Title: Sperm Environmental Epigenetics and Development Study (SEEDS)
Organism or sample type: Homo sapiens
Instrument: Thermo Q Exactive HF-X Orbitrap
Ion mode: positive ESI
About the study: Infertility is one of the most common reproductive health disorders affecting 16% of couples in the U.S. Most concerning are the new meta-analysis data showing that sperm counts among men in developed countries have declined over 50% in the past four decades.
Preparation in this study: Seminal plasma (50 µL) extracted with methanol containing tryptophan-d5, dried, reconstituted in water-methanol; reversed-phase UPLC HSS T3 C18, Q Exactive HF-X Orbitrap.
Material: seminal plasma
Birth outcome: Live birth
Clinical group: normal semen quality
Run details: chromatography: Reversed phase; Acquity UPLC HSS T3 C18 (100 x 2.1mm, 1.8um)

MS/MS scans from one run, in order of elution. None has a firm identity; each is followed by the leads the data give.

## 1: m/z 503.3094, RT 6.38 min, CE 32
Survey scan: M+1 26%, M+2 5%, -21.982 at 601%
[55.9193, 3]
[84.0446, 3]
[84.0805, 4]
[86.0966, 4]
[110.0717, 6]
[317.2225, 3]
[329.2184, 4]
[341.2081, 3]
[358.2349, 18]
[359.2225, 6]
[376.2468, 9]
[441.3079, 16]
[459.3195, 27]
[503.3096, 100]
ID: Tentative composition C26H44N2NaO6+. This ion alone may not settle the call.
Annotated peaks: 503.3096 C26H44N2NaO6+ precursor | 459.3195 C25H44N2NaO4+ loss of CO2 | 441.3079 C25H42N2NaO3+ loss of CH2O3 | 376.2468 C20H35NNaO4+ loss of C6H9NO2 | 359.2225 C22H31O4+ loss of C4H13N2NaO2 | 358.2349 C20H33NNaO3+ loss of C6H11NO3 | 317.2225 C19H29N2O2+ loss of C7H15NaO4 | 86.0966 C5H12N+ | 84.0805 C5H10N+ | 84.0446 C4H6NO+

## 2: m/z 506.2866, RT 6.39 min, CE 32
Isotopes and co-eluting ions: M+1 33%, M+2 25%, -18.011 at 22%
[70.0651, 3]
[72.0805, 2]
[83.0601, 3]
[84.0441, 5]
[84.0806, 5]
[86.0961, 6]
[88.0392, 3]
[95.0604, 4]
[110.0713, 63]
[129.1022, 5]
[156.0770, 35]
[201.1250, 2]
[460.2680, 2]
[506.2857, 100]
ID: Likely formula C26H39N3O7 ([M+H]+, ion C26H40N3O7+).
Annotated peaks: 506.2857 C26H40N3O7+ precursor | 156.0770 C6H10N3O2+ | 129.1022 C6H13N2O+ | 110.0713 C5H8N3+ | 95.0604 C5H7N2+ | 88.0392 C3H6NO2+ | 86.0961 C5H12N+ | 84.0806 C5H10N+ | 84.0441 C4H6NO+ | 83.0601 C4H7N2+ | 70.0651 C4H8N+

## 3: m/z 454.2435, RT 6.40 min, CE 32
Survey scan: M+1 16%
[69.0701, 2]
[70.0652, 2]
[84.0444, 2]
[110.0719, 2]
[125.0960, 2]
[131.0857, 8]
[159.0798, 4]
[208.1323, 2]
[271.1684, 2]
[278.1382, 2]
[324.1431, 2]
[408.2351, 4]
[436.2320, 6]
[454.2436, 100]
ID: Tentative composition C23H36NO8+.
Annotated peaks: 454.2436 C23H36NO8+ precursor | 436.2320 C23H34NO7+ loss of H2O | 278.1382 C15H20NO4+ loss of C8H16O4 | 271.1684 C18H23O2+ loss of C5H13NO6 | 159.0798 C11H11O+ | 131.0857 C10H11+ | 125.0960 C8H13O+ | 84.0444 C4H6NO+ | 70.0652 C4H8N+ | 69.0701 C5H9+

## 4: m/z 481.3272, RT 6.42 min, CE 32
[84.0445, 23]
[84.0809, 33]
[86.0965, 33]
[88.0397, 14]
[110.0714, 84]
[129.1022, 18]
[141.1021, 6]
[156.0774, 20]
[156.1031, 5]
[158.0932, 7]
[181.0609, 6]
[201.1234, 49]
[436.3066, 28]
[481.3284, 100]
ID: Tentative composition C26H45N2O6+. A better scan would help confirm this. The spectrum may be mixed.
Annotated peaks: 481.3284 C26H45N2O6+ precursor | 436.3066 C25H42NO5+ loss of CH3NO | 201.1234 C9H17N2O3+ | 181.0609 C8H9N2O3+ | 141.1021 C7H13N2O+ | 129.1022 C6H13N2O+ | 88.0397 C3H6NO2+ | 86.0965 C5H12N+ | 84.0809 C5H10N+ | 84.0445 C4H6NO+

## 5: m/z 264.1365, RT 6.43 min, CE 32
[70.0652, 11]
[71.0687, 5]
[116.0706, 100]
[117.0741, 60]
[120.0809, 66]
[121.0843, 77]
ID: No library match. Formula: undetermined. Small ions: 120.0809 C8H10N+, 116.0706 C5H10NO2+, 70.0652 C4H8N+. The spectrum may be mixed.

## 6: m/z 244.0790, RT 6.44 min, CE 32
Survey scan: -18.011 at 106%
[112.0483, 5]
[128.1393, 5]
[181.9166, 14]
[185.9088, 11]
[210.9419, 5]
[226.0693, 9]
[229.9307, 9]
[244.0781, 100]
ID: Tentative composition C8H15NNaO6+. A better scan would help confirm this.

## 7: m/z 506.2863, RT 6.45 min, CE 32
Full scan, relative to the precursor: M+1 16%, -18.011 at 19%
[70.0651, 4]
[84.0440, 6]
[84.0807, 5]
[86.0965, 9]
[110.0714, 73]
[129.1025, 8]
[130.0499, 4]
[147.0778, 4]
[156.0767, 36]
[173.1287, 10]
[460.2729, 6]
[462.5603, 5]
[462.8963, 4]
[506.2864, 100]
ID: Tentative composition C26H40N3O7+.
Annotated peaks: 506.2864 C26H40N3O7+ precursor | 173.1287 C8H17N2O2+ | 156.0767 C6H10N3O2+ | 130.0499 C5H8NO3+ | 129.1025 C6H13N2O+ | 110.0714 C5H8N3+ | 86.0965 C5H12N+ | 84.0807 C5H10N+ | 84.0440 C4H6NO+ | 70.0651 C4H8N+

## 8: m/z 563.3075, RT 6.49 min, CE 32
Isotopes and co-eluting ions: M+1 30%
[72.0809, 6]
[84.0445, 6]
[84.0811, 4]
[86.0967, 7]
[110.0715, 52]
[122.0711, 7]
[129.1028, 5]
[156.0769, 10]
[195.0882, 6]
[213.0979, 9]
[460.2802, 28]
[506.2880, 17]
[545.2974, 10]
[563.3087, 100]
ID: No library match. Candidate ion formulas, none certain: C28H43N4O8+ (94% of fragment height). The first would be C28H42N4O8 as [M+H]+. If C28H43N4O8+: assigned ions: 545.2974 C28H41N4O7+, 460.2802 C25H38N3O5+, 195.0882 C8H11N4O2+, 156.0769 C6H10N3O2+, 129.1028 C6H13N2O+, 122.0711 C6H8N3+, 110.0715 C5H8N3+, 86.0967 C5H12N+, 84.0811 C5H10N+, 84.0445 C4H6NO+, 72.0809 C4H10N+. Precursor loses H2O to 545.2974.

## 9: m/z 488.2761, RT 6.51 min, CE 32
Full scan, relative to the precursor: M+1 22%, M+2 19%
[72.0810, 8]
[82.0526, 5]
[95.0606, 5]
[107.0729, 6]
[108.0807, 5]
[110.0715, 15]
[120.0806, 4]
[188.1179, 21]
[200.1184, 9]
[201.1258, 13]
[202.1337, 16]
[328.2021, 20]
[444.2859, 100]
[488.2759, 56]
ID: Tentative composition C26H38N3O6+. This ion alone may not settle the call.
Annotated peaks: 488.2759 C26H38N3O6+ precursor | 444.2859 C25H38N3O4+ loss of CO2 | 328.2021 C19H26N3O2+ loss of C7H12O4 | 202.1337 C12H16N3+ | 201.1258 C12H15N3+• | 200.1184 C12H14N3+ | 188.1179 C11H14N3+ | 110.0715 C5H8N3+ | 108.0807 C7H10N+ | 95.0606 C5H7N2+ | 72.0810 C4H10N+

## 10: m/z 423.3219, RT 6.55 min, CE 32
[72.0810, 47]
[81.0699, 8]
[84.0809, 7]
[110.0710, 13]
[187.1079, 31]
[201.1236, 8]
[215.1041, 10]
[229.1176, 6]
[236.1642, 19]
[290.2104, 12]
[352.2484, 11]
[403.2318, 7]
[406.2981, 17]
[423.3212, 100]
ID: Tentative composition C24H43N2O4+. The spectrum may be mixed.
Annotated peaks: 423.3212 C24H43N2O4+ precursor | 352.2484 C20H34NO4+ loss of C4H9N | 236.1642 C14H22NO2+ loss of C10H21NO2 | 229.1176 C10H17N2O4+ loss of C14H26 | 201.1236 C9H17N2O3+ | 187.1079 C8H15N2O3+ | 84.0809 C5H10N+ | 81.0699 C6H9+ | 72.0810 C4H10N+

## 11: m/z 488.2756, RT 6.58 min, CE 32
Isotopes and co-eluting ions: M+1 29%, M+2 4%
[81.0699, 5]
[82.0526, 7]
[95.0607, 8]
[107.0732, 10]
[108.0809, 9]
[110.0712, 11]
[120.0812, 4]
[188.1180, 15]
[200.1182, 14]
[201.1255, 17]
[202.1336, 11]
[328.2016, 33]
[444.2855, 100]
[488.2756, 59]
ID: Tentative composition C26H38N3O6+. This ion alone may not settle the call.
Annotated peaks: 488.2756 C26H38N3O6+ precursor | 444.2855 C25H38N3O4+ loss of CO2 | 328.2016 C19H26N3O2+ loss of C7H12O4 | 202.1336 C12H16N3+ | 201.1255 C12H15N3+• | 200.1182 C12H14N3+ | 188.1180 C11H14N3+ | 110.0712 C5H8N3+ | 108.0809 C7H10N+ | 95.0607 C5H7N2+ | 81.0699 C6H9+

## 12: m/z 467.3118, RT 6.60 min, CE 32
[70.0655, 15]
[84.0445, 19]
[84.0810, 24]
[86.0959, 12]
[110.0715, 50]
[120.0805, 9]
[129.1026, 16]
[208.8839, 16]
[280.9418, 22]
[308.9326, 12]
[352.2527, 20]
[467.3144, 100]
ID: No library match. Formula: undetermined. Small ions: 129.1026 C6H13N2O+, 120.0805 C8H10N+, 110.0715 C5H8N3+, 86.0959 C5H12N+, 84.0810 C5H10N+, 84.0445 C4H6NO+, 70.0655 C4H8N+. The spectrum may be mixed.

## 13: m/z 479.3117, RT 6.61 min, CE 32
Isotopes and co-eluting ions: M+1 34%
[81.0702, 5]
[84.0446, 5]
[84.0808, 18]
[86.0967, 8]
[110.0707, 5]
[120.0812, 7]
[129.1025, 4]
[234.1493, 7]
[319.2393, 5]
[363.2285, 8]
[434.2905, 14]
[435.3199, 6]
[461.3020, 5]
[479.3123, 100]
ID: The ion is C26H43N2O6+. A better scan would help confirm this.
Annotated peaks: 479.3123 C26H43N2O6+ precursor | 461.3020 C26H41N2O5+ loss of H2O | 434.2905 C25H40NO5+ loss of CH3NO | 363.2285 C20H31N2O4+ loss of C6H12O2 | 319.2393 C19H31N2O2+ loss of C7H12O4 | 234.1493 C14H20NO2+ | 129.1025 C6H13N2O+ | 120.0812 C8H10N+ | 86.0967 C5H12N+ | 84.0808 C5H10N+ | 84.0446 C4H6NO+ | 81.0702 C6H9+

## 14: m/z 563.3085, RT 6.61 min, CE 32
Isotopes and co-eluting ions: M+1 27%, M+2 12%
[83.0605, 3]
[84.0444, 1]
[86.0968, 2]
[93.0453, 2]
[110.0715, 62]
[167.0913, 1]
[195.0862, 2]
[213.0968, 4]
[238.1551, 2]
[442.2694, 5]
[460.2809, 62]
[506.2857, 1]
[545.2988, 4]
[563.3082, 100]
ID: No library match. Candidate ion formulas, none certain: C28H43N4O8+ (98% of fragment height). Small ions: 110.0715 C5H8N3+, 83.0605 C4H7N2+.

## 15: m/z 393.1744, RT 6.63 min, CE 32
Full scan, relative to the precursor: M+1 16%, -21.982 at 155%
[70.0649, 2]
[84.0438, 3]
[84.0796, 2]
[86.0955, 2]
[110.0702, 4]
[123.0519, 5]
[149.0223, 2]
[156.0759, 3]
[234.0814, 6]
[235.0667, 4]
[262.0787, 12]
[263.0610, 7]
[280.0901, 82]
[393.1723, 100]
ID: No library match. Candidate ion formulas, none certain: C16H26N4NaO6+ (61% of fragment height).

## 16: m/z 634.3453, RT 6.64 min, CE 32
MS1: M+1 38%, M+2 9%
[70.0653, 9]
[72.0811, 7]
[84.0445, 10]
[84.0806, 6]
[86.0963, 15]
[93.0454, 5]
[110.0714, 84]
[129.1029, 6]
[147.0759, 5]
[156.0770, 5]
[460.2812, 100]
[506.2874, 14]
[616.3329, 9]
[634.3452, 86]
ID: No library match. Candidate ion formulas, none certain: C31H48N5O9+ (90% of fragment height). Small ions: 129.1029 C6H13N2O+, 110.0714 C5H8N3+, 86.0963 C5H12N+, 84.0806 C5H10N+, 84.0445 C4H6NO+, 72.0811 C4H10N+, 70.0653 C4H8N+.

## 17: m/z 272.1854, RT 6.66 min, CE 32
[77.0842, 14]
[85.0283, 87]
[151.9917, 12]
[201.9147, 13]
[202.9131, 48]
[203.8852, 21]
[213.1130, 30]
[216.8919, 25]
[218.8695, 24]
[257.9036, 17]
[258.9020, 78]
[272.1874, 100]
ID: The ion is C14H26NO4+. A better scan would help confirm this. Some main peaks are unassigned, so the spectrum may be mixed. The spectrum may be mixed.

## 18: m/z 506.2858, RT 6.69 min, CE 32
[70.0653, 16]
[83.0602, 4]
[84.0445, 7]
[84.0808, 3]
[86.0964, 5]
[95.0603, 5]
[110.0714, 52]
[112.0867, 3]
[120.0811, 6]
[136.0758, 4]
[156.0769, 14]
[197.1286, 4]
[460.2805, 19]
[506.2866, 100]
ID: Tentative composition C26H40N3O7+. The spectrum may be mixed.
Annotated peaks: 506.2866 C26H40N3O7+ precursor | 460.2805 C25H38N3O5+ loss of CH2O2 | 197.1286 C10H17N2O2+ | 156.0769 C6H10N3O2+ | 136.0758 C8H10NO+ | 120.0811 C8H10N+ | 112.0867 C5H10N3+ | 110.0714 C5H8N3+ | 95.0603 C5H7N2+ | 86.0964 C5H12N+ | 84.0808 C5H10N+ | 84.0445 C4H6NO+ | 83.0602 C4H7N2+ | 70.0653 C4H8N+

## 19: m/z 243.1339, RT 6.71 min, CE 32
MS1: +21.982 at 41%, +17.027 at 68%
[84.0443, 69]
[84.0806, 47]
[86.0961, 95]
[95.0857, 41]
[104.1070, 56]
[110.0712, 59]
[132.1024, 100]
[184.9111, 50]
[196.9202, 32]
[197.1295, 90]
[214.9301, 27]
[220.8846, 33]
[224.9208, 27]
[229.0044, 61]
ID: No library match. Formula: undetermined. Precursor loses CH2O2 to 197.1295. Small ions: 132.1024 C6H14NO2+, 110.0712 C5H8N3+, 104.1070 C5H14NO+, 95.0857 C7H11+, 86.0961 C5H12N+, 84.0806 C5H10N+, 84.0443 C4H6NO+.

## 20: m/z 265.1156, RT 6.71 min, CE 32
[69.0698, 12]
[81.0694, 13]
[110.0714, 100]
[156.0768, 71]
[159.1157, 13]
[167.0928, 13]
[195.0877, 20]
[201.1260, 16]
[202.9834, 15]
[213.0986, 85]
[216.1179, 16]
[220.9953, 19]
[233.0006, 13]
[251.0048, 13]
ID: The ion is C11H18N2NaO4+. This ion alone may not settle the call. The spectrum may be mixed.

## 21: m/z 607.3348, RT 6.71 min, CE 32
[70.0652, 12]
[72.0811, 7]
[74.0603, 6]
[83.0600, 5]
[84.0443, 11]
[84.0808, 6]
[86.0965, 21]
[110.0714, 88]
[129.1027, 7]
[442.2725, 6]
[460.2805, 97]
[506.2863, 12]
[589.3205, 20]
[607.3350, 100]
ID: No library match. Candidate ion formulas, none certain: C30H47N4O9+ (88% of fragment height); C31H43N8O5+ (88% of fragment height). Small ions: 129.1027 C6H13N2O+, 110.0714 C5H8N3+, 86.0965 C5H12N+, 84.0808 C5H10N+, 84.0443 C4H6NO+, 83.0600 C4H7N2+, 74.0603 C3H8NO+, 72.0811 C4H10N+, 70.0652 C4H8N+. The spectrum may be mixed.

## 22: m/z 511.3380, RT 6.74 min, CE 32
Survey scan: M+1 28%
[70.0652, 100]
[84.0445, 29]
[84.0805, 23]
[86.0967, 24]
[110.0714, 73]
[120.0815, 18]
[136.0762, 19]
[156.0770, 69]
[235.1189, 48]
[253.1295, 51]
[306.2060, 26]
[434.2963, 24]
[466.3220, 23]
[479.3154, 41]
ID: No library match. Formula: undetermined. Small ions: 156.0770 C6H10N3O2+, 136.0762 C8H10NO+, 120.0815 C8H10N+, 110.0714 C5H8N3+, 86.0967 C5H12N+, 84.0805 C5H10N+, 84.0445 C4H6NO+, 70.0652 C4H8N+.

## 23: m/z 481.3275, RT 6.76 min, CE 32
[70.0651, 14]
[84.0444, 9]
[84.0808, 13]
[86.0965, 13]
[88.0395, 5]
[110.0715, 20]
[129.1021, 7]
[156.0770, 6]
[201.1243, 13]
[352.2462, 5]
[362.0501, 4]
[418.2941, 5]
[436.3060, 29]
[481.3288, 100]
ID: Tentative composition C26H45N2O6+. A better scan would help confirm this. The spectrum may be mixed.
Annotated peaks: 481.3288 C26H45N2O6+ precursor | 436.3060 C25H42NO5+ loss of CH3NO | 418.2941 C25H40NO4+ loss of CH5NO2 | 201.1243 C9H17N2O3+ | 129.1021 C6H13N2O+ | 88.0395 C3H6NO2+ | 86.0965 C5H12N+ | 84.0808 C5H10N+ | 84.0444 C4H6NO+ | 70.0651 C4H8N+

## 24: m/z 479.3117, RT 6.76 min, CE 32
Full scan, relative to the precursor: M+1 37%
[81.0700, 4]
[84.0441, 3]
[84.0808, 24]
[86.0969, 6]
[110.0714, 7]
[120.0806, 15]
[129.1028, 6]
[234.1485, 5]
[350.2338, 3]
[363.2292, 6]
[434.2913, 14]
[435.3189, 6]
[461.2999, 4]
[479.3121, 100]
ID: The ion is C26H43N2O6+. A better scan would help confirm this.
Annotated peaks: 479.3121 C26H43N2O6+ precursor | 461.2999 C26H41N2O5+ loss of H2O | 434.2913 C25H40NO5+ loss of CH3NO | 363.2292 C20H31N2O4+ loss of C6H12O2 | 350.2338 C20H32NO4+ loss of C6H11NO2 | 234.1485 C14H20NO2+ | 129.1028 C6H13N2O+ | 120.0806 C8H10N+ | 86.0969 C5H12N+ | 84.0808 C5H10N+ | 84.0441 C4H6NO+ | 81.0700 C6H9+

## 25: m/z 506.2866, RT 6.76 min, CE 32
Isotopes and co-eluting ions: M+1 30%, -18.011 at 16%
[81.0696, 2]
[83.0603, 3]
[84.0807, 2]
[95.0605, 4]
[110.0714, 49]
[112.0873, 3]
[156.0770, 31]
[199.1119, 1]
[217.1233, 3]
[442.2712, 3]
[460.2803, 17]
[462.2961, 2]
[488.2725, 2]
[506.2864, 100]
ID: Likely formula C26H39N3O7 ([M+H]+, ion C26H40N3O7+).
Annotated peaks: 506.2864 C26H40N3O7+ precursor | 462.2961 C25H40N3O5+ loss of CO2 | 460.2803 C25H38N3O5+ loss of CH2O2 | 442.2712 C25H36N3O4+ loss of CH2O2 + H2O | 217.1233 C14H17O2+ | 156.0770 C6H10N3O2+ | 112.0873 C5H10N3+ | 110.0714 C5H8N3+ | 95.0605 C5H7N2+ | 83.0603 C4H7N2+ | 81.0696 C6H9+

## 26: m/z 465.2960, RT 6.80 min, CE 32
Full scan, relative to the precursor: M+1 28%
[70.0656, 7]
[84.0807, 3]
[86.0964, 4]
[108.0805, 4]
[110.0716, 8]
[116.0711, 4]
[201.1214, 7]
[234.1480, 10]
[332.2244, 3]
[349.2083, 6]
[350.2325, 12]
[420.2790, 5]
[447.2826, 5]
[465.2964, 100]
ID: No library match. Formula: undetermined. Small ions: 116.0711 C5H10NO2+, 110.0716 C5H8N3+, 108.0805 C7H10N+, 86.0964 C5H12N+, 84.0807 C5H10N+, 70.0656 C4H8N+.

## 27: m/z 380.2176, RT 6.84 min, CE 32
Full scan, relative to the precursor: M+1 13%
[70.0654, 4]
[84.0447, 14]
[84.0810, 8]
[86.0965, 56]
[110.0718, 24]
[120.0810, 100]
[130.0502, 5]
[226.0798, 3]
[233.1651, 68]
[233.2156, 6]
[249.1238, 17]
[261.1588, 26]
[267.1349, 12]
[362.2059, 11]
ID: Likely formula C19H29N3O5 ([M+H]+, ion C19H30N3O5+).
Candidates for C19H29N3O5 [M+H]+, with the chance of each: Leu-Phe-Thr, CC(C)CC(N)C(=O)NC(Cc1ccccc1)C(=O)NC(C(=O)O)C(C)O: 23% | none of these: 77%
Annotated peaks: 267.1349 C13H19N2O4+ loss of C6H11NO | 249.1238 C13H17N2O3+ loss of C6H13NO2 | 233.1651 C14H21N2O+ loss of C5H9NO4 | 130.0502 C5H8NO3+ | 120.0810 C8H10N+ | 110.0718 C5H8N3+ | 86.0965 C5H12N+ | 84.0810 C5H10N+ | 84.0447 C4H6NO+ | 70.0654 C4H8N+

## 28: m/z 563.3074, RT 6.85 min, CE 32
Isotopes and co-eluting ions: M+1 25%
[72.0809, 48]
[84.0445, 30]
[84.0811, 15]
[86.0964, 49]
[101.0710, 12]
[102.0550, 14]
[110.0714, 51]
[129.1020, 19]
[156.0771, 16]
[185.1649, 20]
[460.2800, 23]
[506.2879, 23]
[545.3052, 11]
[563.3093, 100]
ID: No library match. Candidate ion formulas, none certain: C28H43N4O8+ (93% of fragment height). Small ions: 156.0771 C6H10N3O2+, 129.1020 C6H13N2O+, 110.0714 C5H8N3+, 102.0550 C4H8NO2+, 101.0710 C4H9N2O+, 86.0964 C5H12N+, 84.0811 C5H10N+, 84.0445 C4H6NO+, 72.0809 C4H10N+.

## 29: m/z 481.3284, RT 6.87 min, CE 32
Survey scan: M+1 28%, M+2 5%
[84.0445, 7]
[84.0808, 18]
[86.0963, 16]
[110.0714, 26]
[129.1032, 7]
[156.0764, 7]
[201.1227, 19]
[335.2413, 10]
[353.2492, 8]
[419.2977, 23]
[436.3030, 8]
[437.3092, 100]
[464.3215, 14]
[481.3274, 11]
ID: Tentative composition C26H45N2O6+. A better scan would help confirm this.
